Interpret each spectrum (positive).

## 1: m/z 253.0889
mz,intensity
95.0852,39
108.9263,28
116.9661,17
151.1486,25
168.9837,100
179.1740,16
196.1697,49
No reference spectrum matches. No formula scored well. Fragments with one fitting formula: 95.0852 C7H11+. Observed at 24.4 min.

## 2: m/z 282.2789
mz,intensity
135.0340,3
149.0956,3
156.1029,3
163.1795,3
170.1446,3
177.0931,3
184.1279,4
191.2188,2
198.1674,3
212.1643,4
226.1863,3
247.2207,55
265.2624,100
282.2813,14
Ion formula C18H36NO+; adduct and structure open. A better scan would help confirm this. Much of the strong signal is not assigned to this ion. Observed at 24.5 min.

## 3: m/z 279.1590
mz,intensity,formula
95.0855,25,C7H11+
97.1010,12,C7H13+
109.1010,34,C8H13+
111.0805,18,C7H11O+
123.1170,26,C9H15+
125.0961,14,C8H13O+
135.1176,17,C10H15+
137.1317,12,C10H17+
149.0237,49,C8H5O3+
153.1268,12,C10H17O+
163.1488,17,C12H19+
201.0461,100,
219.0567,31,
253.0412,11,
Ion formula probably C16H23O4+. Class: Benzene and substituted derivatives. Estimated probability 0.79. Observed at 24.6 min.

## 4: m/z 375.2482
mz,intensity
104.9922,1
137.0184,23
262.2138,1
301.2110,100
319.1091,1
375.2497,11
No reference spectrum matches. Formula candidates: C18H35N2O6+, score 0.11. Observed at 24.8 min.

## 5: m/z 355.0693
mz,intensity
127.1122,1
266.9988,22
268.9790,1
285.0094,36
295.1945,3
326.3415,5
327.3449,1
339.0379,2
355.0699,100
Likely siloxane background ion. Estimated probability 0.95. Observed at 24.8 min.

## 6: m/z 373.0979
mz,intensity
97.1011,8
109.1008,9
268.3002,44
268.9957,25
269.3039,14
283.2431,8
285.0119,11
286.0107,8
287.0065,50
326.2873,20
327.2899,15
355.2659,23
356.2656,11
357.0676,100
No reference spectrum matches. No formula scored well. Fragments with one fitting formula: 109.1008 C8H13+, 97.1011 C7H13+. Observed at 25.4 min.

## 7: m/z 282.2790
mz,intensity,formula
95.0853,7,C7H11+
97.1009,11,C7H13+
109.1011,6,C8H13+
111.1167,8,C8H15+
114.0913,9,C6H12NO+
121.1011,6,C9H13+
128.1070,8,C7H14NO+
135.1169,10,C10H15+
142.1227,6,C8H16NO+
149.1325,10,C11H17+
163.1483,6,
247.2422,31,C18H31+ loss of H2O + NH3
265.2526,29,C18H33O+ loss of NH3
282.2792,100,precursor
Tentatively the lipid FA 18:1 amide (C18H35NO, [M+H]+). Estimated probability 0.61. Observed at 25.6 min.

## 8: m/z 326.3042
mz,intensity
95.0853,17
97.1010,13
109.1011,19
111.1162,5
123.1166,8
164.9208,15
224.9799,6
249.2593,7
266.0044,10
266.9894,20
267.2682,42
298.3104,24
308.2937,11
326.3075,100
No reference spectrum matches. No formula scored well. Losses from the precursor: H2O to 308.2937, CO to 298.3104. Fragments with one fitting formula: 123.1166 C9H15+, 111.1162 C8H15+, 109.1011 C8H13+, 97.1010 C7H13+, 95.0853 C7H11+. Observed at 25.6 min.

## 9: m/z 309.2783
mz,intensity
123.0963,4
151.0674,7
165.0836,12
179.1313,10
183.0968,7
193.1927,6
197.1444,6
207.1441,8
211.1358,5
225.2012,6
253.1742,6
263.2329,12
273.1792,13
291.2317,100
Ion formula C20H37O2+; adduct and structure open. A better scan would help confirm this. Much of the strong signal is not assigned to this ion. Observed at 25.8 min.

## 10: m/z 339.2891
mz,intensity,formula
95.0853,13,C7H11+
97.1009,12,C7H13+
107.0854,4,C8H11+
109.1009,12,C8H13+
111.1168,5,C8H15+
121.1010,11,C9H13+
123.1168,6,C9H15+
135.1169,11,C10H15+
137.1322,4,C10H17+
149.1324,7,C11H17+
163.1480,4,C12H19+
247.2417,9,C18H31+ loss of C3H8O3
265.2523,13,C18H33O+ loss of C3H6O2
339.2892,100,precursor
Likely formula C21H40O4 ([M+H-H2O]+, ion C21H39O3+). Estimated probability 0.84. Observed at 25.9 min.

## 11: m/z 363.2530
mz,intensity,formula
95.0851,14,C7H11+
109.1009,19,C8H13+
111.0054,11,
111.9217,7,
121.1013,12,C9H13+
137.1309,12,
149.0233,100,C8H5O3+
202.1670,10,
305.2846,13,
307.0771,10,
346.2733,9,
[M+H]+ of C22H34O4; a weak lead is Diheptyl phthalate, CCCCCCCOC(=O)c1ccccc1C(=O)OCCCCCCC or something close to it. Class: Benzene and substituted derivatives. A better scan would help confirm this. Estimated probability 0.62. Observed at 26.0 min.
Possible structures for C22H34O4 [M+H]+ (probability): Diheptyl phthalate, CCCCCCCOC(=O)c1ccccc1C(=O)OCCCCCCC (0.24) | Diisoheptyl phthalate, CC(C)CCCCOC(=O)c1ccccc1C(=O)OCCCCC(C)C (0.04) | other (0.72)

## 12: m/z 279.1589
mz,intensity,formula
95.0854,24,C7H11+
123.1160,28,C9H15+
137.0959,21,C9H13O+
142.0389,18,
146.9552,20,
149.0230,100,C8H5O3+
152.8986,21,
190.8271,20,
211.8391,26,
262.7816,19,
Likely formula C16H22O4 ([M+H]+, ion C16H23O4+). Class: Benzene and substituted derivatives. Estimated probability 0.84. Observed at 26.7 min.
Possible structures for C16H22O4 [M+H]+ (probability): Dibutyl phthalate, CCCCOC(=O)c1ccccc1C(=O)OCCCC (0.30) | Diisobutyl phthalate, CC(C)COC(=O)c1ccccc1C(=O)OCC(C)C (0.04) | other (0.66)

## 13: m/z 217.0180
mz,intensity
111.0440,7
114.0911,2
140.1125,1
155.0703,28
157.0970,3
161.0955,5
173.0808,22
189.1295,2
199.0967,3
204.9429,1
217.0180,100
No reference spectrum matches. No formula scored well. Fragments with one fitting formula: 111.0440 C6H7O2+. Observed at 26.7 min.

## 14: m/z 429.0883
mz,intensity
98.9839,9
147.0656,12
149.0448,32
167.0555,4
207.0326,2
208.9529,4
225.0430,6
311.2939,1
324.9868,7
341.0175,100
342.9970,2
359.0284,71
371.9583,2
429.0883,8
Likely siloxane background ion. Estimated probability 0.95. Observed at 26.8 min.

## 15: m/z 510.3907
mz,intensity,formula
104.1067,100,C5H14NO+
124.9999,2,
128.9537,2,
167.9796,15,
184.0732,14,C5H15NO4P+
384.2302,1,
426.3110,4,
449.2395,35,
467.2519,1,
510.3914,89,precursor
Tentatively the lipid LPC O-18:0 (C26H56NO6P, [M+H]+). Estimated probability 0.68. Observed at 27.1 min.

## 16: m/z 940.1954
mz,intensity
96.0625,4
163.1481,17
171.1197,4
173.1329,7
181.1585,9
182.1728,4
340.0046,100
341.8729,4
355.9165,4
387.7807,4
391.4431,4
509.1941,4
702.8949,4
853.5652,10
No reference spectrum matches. No formula scored well. Fragments with one fitting formula: 173.1329 C13H17+, 163.1481 C12H19+. Observed at 27.3 min.

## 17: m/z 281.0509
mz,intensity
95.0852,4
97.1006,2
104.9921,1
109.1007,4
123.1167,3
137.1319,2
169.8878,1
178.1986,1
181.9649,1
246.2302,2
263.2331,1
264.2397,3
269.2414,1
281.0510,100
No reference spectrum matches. No formula scored well. Observed at 27.6 min.

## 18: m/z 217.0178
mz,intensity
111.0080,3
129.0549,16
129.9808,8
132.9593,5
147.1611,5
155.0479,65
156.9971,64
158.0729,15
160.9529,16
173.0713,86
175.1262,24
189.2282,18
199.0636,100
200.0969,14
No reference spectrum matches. No formula scored well. Losses from the precursor: C2H4O2 to 156.9971. Fragments with one fitting formula: 129.0549 C6H9O3+. Observed at 27.7 min.

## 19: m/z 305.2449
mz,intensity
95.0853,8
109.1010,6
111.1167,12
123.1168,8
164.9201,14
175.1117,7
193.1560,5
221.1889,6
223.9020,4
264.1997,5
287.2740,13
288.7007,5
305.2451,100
Ion formula probably C18H34NaO2+. Another ion of the same compound would help confirm this. Observed at 28.3 min.

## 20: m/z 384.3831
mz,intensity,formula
103.0753,4,C5H11O2+
128.9531,1,
153.8401,1,
226.2180,1,
240.2281,1,
284.8917,1,
310.3115,1,
356.3800,8,
366.3726,33,C24H48NO+ loss of H2O
384.3826,100,precursor
Ion formula probably C24H50NO2+. Estimated probability 0.86. Observed at 28.4 min.
Possible structures for C24H49NO2 [M+H]+ (probability): NAE 22:0, CCCCCCCCCCCCCCCCCCCCCC(=O)NCCO (0.07) | CCCCCCNC(=O)CCCCCCCCCCC(O)CCCCCC (in silico) (0.06) | other (0.87)

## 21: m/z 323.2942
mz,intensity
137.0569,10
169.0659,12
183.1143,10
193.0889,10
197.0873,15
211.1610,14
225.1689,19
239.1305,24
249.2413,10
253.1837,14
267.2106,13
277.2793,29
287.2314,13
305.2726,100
Ion formula C21H39O2+; adduct and structure open. A better scan would help confirm this. Much of the strong signal is not assigned to this ion. Observed at 28.5 min.

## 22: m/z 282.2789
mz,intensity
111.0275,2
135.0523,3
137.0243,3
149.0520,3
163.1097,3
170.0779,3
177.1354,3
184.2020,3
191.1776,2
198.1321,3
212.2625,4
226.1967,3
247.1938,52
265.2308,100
Ion formula C18H36NO+; adduct and structure open. A better scan would help confirm this. Much of the strong signal is not assigned to this ion. Observed at 28.6 min.

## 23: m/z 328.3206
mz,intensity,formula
95.0850,4,C7H11+
97.1007,4,C7H13+
109.1011,4,C8H13+
156.1751,4,C10H22N+
212.2377,3,C14H30N+
216.0736,3,
226.8871,3,
267.2675,3,C18H35O+ loss of C2H7NO
282.3154,9,C19H40N+ loss of CH2O2
298.3103,13,C19H40NO+ loss of CH2O
300.3254,3,C19H42NO+ loss of CO
310.3101,44,C20H40NO+ loss of H2O
311.2944,40,C20H39O2+ loss of NH3
328.3218,100,precursor
Likely NAE 18:0, CCCCCCCCCCCCCCCCCC(=O)NCCO or a close isomer (C20H41NO2, [M+H]+). Class: Organonitrogen compounds. Estimated probability 0.71. Observed at 28.6 min.
Possible structures for C20H41NO2 [M+H]+ (probability): NAE 18:0, CCCCCCCCCCCCCCCCCC(=O)NCCO (0.71) | other (0.29)

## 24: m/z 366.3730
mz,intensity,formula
97.1010,4,C7H13+
170.1545,5,C10H20NO+
184.1698,6,C11H22NO+
198.1852,10,C12H24NO+
212.2012,12,C13H26NO+
226.2166,12,C14H28NO+
240.2325,13,C15H30NO+
254.2477,12,C16H32NO+
268.2640,14,C17H34NO+ loss of C7H14
282.2794,11,C18H36NO+ loss of C6H12
296.2947,10,C19H38NO+ loss of C5H10
310.3108,7,C20H40NO+ loss of C4H8
324.3247,3,C21H42NO+ loss of C3H6
366.3730,100,precursor
[M+H]+ of C24H47NO; a weak lead is N-pentylnonadec-9-enamide, CCCCCCCCCC=CCCCCCCCC(=O)NCCCCC or something close to it. Class: Fatty Acyls. Estimated probability 0.52. Observed at 28.7 min.

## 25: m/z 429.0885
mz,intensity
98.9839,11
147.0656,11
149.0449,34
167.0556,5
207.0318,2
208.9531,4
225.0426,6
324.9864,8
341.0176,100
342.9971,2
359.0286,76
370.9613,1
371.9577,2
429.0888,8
Likely siloxane background ion. Estimated probability 0.95. Observed at 28.7 min.

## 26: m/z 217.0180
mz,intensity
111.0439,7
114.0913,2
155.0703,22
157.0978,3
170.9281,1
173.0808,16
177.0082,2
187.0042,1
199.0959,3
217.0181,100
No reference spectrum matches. No formula scored well. Fragments with one fitting formula: 111.0439 C6H7O2+. Observed at 28.8 min.

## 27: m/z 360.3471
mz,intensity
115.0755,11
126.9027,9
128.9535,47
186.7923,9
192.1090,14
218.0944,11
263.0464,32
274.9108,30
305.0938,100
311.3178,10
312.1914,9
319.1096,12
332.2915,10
Ion formula probably C21H46NO3+. A better scan would help confirm this. Observed at 29.1 min.

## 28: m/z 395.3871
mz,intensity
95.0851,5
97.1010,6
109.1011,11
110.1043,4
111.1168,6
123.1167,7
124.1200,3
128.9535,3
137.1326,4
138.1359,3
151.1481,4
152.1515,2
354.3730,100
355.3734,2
Ion formula C26H51O2+; adduct and structure open. A better scan would help confirm this. Much of the strong signal is not assigned to this ion. Observed at 29.6 min.

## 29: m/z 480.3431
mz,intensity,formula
128.9533,3,
155.0106,6,C3H8O5P+
198.0534,3,
205.7635,2,
255.9267,2,
286.3100,4,
308.3311,100,C21H42N+
326.3416,51,C21H44NO+
327.2129,2,
334.9657,2,
406.3076,12,C21H45NO4P+ loss of C3H6O2
415.3668,2,
462.3344,39,C24H49NO5P+ loss of H2O
480.3503,46,precursor
Likely the lipid LPE O-19:1 (C24H50NO6P, [M+H]+). Estimated probability 0.86. Observed at 29.6 min.

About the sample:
Source: Homo sapiens
Mass spectrometer: LTQ Orbitrap Velos
Treatment: MERS-CoV delta4b mutant infection
Time: 0 hours
Method: lipidomics, positive mode
Material: Calu-3 2B4 cells
Dataset: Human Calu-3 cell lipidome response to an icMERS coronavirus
